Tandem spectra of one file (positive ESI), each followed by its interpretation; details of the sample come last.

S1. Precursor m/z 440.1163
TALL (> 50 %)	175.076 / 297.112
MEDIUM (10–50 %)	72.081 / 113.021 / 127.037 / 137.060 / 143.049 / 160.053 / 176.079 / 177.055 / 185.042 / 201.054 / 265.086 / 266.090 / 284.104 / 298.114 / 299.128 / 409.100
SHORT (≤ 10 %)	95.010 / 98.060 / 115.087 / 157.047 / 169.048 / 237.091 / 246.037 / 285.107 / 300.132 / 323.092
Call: Low-mass fragments fit 137.060 C8H9O2+, 115.087 C5H11N2O+, 98.060 C5H8NO+, 72.081 C4H10N+. Retention time: 173 s.

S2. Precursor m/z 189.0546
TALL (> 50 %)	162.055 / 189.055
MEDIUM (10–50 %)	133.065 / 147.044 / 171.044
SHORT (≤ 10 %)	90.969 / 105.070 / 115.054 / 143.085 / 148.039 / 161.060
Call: Likely formula C11H8O3 ([M+H]+, ion C11H9O3+). Retention time: 83 s.

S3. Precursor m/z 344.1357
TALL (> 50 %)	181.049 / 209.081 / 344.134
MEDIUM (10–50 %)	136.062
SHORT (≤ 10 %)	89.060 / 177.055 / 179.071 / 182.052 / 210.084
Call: Best ion formula, uncertain: C15H22NO8+. Retention time: 134 s.
Peaks:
  m/z 177.055 C10H9O3+ (loss of C5H13NO5)
  m/z 181.049 C9H9O4+ (loss of C6H13NO4)
  m/z 209.081 C11H13O4+ (loss of C4H9NO4)
  m/z 344.134 C15H22NO8+ (precursor)

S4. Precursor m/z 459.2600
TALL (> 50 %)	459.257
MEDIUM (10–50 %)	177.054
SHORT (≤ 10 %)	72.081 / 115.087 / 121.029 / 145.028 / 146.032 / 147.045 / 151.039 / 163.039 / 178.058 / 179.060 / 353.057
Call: Ranked ion formulas (unconfirmed): C24H35N4O5+ (score 0.19, explains 95%). Low-mass fragments fit 72.081 C4H10N+. Retention time: 179 s.

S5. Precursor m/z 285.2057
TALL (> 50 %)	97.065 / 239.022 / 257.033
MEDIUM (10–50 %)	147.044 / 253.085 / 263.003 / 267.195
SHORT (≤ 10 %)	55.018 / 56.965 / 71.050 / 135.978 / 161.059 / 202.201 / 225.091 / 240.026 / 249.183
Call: Composition C16H29O4+; not identified further. Retention time: 160 s.

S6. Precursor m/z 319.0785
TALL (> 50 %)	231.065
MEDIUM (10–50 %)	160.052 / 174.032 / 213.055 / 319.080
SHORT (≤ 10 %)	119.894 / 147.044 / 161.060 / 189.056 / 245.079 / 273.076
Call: Best ion formula, uncertain: C14H16NaO7+. Another ion of the same compound would help confirm this. Retention time: 166 s.
Peaks:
  m/z 147.044 C9H7O2+ (loss of C5H9NaO5)
  m/z 160.052 C10H8O2+•
  m/z 161.060 C10H9O2+ (loss of C4H7NaO5)
  m/z 174.032 C10H6O3+•
  m/z 213.055 C13H9O3+ (loss of CH7NaO4)
  m/z 231.065 C13H11O4+ (loss of CH5NaO3)
  m/z 245.079 C12H14NaO4+ (loss of C2H2O3)
  m/z 319.080 C14H16NaO7+ (precursor)

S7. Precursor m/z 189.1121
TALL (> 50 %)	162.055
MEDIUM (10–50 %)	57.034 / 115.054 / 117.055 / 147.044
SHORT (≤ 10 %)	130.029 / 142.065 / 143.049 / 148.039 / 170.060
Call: Best ion formula, uncertain: C9H17O4+. Possibly formed in the source. Much of the strong signal is not assigned to this ion. Retention time: 108 s.

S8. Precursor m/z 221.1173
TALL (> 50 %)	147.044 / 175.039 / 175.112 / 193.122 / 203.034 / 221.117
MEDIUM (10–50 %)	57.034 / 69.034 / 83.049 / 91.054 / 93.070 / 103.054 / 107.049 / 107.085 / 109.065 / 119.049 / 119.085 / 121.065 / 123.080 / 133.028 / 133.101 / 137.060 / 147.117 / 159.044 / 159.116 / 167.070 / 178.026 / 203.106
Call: Composition C13H17O3+; not identified further. Retention time: 170 s.
Peaks:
  m/z 57.034 C3H5O+ (loss of C10H12O2)
  m/z 69.034 C4H5O+ (loss of C9H12O2)
  m/z 83.049 C5H7O+ (loss of C8H10O2)
  m/z 91.054 C7H7+ (loss of C6H10O3)
  m/z 93.070 C7H9+ (loss of C6H8O3)
  m/z 103.054 C8H7+ (loss of C5H10O3)
  m/z 107.049 C7H7O+ (loss of C6H10O2)
  m/z 107.085 C8H11+ (loss of C5H6O3)
  m/z 109.065 C7H9O+ (loss of C6H8O2)
  m/z 119.049 C8H7O+ (loss of C5H10O2)
  m/z 119.085 C9H11+ (loss of C4H6O3)
  m/z 121.065 C8H9O+ (loss of C5H8O2)
  m/z 123.080 C8H11O+ (loss of C5H6O2)
  m/z 133.028 C8H5O2+ (loss of C5H12O)
  m/z 133.101 C10H13+ (loss of C3H4O3)
  m/z 137.060 C8H9O2+ (loss of C5H8O)
  m/z 147.044 C9H7O2+ (loss of C4H10O)
  m/z 147.117 C11H15+ (loss of C2H2O3)
  m/z 159.044 C10H7O2+ (loss of C3H10O)
  m/z 159.116 C12H15+ (loss of CH2O3)
  m/z 167.070 C9H11O3+ (loss of C4H6)
  m/z 175.112 C12H15O+ (loss of CH2O2)
  m/z 193.122 C12H17O2+ (loss of CO)
  m/z 203.106 C13H15O2+ (loss of H2O)
  m/z 221.117 C13H17O3+ (precursor)

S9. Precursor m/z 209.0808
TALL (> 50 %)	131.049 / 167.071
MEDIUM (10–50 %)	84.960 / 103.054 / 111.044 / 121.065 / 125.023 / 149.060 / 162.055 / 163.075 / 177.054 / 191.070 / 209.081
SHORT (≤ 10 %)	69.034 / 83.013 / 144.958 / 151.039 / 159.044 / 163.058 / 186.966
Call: Likely formula C11H12O4 ([M+H]+, ion C11H13O4+). Retention time: 107 s.
Peaks:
  m/z 69.034 C4H5O+ (loss of C7H8O3)
  m/z 83.013 C4H3O2+ (loss of C7H10O2)
  m/z 103.054 C8H7+ (loss of C3H6O4)
  m/z 111.044 C6H7O2+ (loss of C5H6O2)
  m/z 121.065 C8H9O+ (loss of C3H4O3)
  m/z 125.023 C6H5O3+ (loss of C5H8O)
  m/z 131.049 C9H7O+ (loss of C2H6O3)
  m/z 149.060 C9H9O2+ (loss of C2H4O2)
  m/z 151.039 C8H7O3+ (loss of C3H6O)
  m/z 159.044 C10H7O2+ (loss of CH6O2)
  m/z 163.075 C10H11O2+ (loss of CH2O2)
  m/z 167.071 C9H11O3+ (loss of C2H2O)
  m/z 177.054 C10H9O3+ (loss of CH4O)
  m/z 191.070 C11H11O3+ (loss of H2O)
  m/z 209.081 C11H13O4+ (precursor)

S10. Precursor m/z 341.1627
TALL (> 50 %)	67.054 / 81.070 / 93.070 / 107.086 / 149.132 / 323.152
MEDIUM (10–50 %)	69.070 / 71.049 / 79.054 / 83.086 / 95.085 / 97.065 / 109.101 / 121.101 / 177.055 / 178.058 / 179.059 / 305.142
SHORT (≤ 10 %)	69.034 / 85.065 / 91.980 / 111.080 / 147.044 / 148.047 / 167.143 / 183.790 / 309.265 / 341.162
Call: Ranked ion formulas (unconfirmed): C16H26N2O4P+ (score 0.56, explains 92%); C14H29O7S+ (score 0.34, explains 92%). The first would be C16H25N2O4P as [M+H]+. Under C16H26N2O4P+: fragments: 323.152 C16H24N2O3P+, 167.143 C11H19O+, 149.132 C11H17+, 121.101 C9H13+, 111.080 C7H11O+, 109.101 C8H13+, 107.086 C8H11+, 97.065 C6H9O+, 95.085 C7H11+, 93.070 C7H9+, 85.065 C5H9O+, 83.086 C6H11+, 81.070 C6H9+, 79.054 C6H7+, 71.049 C4H7O+, 69.070 C5H9+, 69.034 C4H5O+, 67.054 C5H7+. Precursor loses H2O to 323.152, 2 H2O to 305.142. Retention time: 132 s.

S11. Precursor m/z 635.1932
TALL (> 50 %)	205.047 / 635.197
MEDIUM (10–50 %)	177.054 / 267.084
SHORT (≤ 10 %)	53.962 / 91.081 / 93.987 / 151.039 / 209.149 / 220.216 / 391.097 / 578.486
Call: Best ion formula, uncertain: C28H36NaO15+. Retention time: 172 s.
Peaks:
  m/z 151.039 C8H7O3+
  m/z 177.054 C10H9O3+
  m/z 205.047 C9H10NaO4+
  m/z 267.084 C11H16NaO6+
  m/z 635.197 C28H36NaO15+ (precursor)

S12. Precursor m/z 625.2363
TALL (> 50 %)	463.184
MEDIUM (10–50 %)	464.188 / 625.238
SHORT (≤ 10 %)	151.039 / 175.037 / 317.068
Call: Ranked ion formulas (unconfirmed): C30H38N2NaO11+ (score 0.10, explains 96%). Precursor loses C6H10O5 to 463.184. Retention time: 192 s.

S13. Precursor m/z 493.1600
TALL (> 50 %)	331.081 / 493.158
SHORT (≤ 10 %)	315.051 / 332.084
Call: Ranked ion formulas (unconfirmed): C18H29N4O10S+ (score 0.11, explains 85%). Retention time: 196 s.

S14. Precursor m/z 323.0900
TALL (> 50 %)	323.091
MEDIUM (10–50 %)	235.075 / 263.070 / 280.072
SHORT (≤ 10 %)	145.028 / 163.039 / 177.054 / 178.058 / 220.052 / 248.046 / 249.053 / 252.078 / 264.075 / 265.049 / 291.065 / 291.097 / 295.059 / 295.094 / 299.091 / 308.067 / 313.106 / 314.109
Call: Best ion formula, uncertain: C19H15O5+. Retention time: 186 s.
Peaks:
  m/z 145.028 C9H5O2+ (loss of C10H10O3)
  m/z 163.039 C9H7O3+ (loss of C10H8O2)
  m/z 177.054 C10H9O3+ (loss of C9H6O2)
  m/z 220.052 C15H8O2+•
  m/z 235.075 C16H11O2+ (loss of C3H4O3)
  m/z 263.070 C17H11O3+ (loss of C2H4O2)
  m/z 265.049 C16H9O4+ (loss of C3H6O)
  m/z 280.072 C17H12O4+•
  m/z 291.065 C18H11O4+ (loss of CH4O)
  m/z 295.059 C17H11O5+ (loss of C2H4)
  m/z 308.067 C18H12O5+•
  m/z 323.091 C19H15O5+ (precursor)

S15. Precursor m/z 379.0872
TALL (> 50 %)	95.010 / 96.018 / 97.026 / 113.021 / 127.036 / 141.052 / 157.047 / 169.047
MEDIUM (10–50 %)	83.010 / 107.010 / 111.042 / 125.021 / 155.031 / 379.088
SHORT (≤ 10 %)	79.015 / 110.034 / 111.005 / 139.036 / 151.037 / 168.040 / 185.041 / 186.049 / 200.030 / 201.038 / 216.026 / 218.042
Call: No confident match or formula. Retention time: 172 s.

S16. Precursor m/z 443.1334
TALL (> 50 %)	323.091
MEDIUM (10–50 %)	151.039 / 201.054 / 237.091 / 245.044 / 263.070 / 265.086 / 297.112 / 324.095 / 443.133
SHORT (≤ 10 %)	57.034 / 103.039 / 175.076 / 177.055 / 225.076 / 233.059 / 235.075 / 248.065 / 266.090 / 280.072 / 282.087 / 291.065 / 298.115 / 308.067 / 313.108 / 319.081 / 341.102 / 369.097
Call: Best ion formula, uncertain: C23H23O9+. Retention time: 196 s.
Peaks:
  m/z 57.034 C3H5O+
  m/z 151.039 C8H7O3+
  m/z 175.076 C11H11O2+
  m/z 201.054 C12H9O3+
  m/z 225.076 C11H13O5+
  m/z 237.091 C16H13O2+
  m/z 245.044 C13H9O5+ (loss of C10H14O4)
  m/z 263.070 C17H11O3+ (loss of C6H12O6)
  m/z 265.086 C17H13O3+ (loss of C6H10O6)
  m/z 291.065 C18H11O4+ (loss of C5H12O5)
  m/z 297.112 C18H17O4+ (loss of C5H6O5)
  m/z 323.091 C19H15O5+ (loss of C4H8O4)
  m/z 341.102 C19H17O6+ (loss of C4H6O3)
  m/z 369.097 C20H17O7+ (loss of C3H6O2)
  m/z 443.133 C23H23O9+ (precursor)

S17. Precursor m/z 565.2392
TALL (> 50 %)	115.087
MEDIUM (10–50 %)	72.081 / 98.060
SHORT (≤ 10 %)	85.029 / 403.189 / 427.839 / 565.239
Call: Ranked ion formulas (unconfirmed): C27H37N2O11+ (score 0.25, explains 91%). Low-mass fragments fit 115.087 C5H11N2O+, 98.060 C5H8NO+, 72.081 C4H10N+. Retention time: 134 s.

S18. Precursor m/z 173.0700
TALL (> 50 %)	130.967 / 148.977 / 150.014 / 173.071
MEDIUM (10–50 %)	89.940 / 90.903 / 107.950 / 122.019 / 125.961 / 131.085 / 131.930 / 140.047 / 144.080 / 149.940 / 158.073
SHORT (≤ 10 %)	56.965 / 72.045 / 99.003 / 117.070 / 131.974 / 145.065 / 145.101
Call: Low-mass fragments fit 117.070 C9H9+, 72.045 C3H6NO+. Retention time: 137 s.

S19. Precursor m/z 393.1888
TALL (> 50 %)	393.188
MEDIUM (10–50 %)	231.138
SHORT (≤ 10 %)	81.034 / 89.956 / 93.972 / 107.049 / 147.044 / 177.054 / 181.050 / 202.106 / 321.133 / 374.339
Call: Low-mass fragments fit 107.049 C7H7O+, 81.034 C5H5O+. Retention time: 195 s.

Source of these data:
Source given for the study: C57BL/6N
MS platform: Q Exactive
Preparation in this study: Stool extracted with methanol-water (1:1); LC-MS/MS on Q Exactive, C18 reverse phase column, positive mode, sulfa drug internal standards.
Run details: material: rodent bedding; extract: methanol-water (1:1); latitude and longitude as deposited: 42.06 N, 87.67 W; method: C18 reverse phase, positive mode, Q Exactive; time: pre sleep deprivation
Study: ONR Primary - Stool
MassIVE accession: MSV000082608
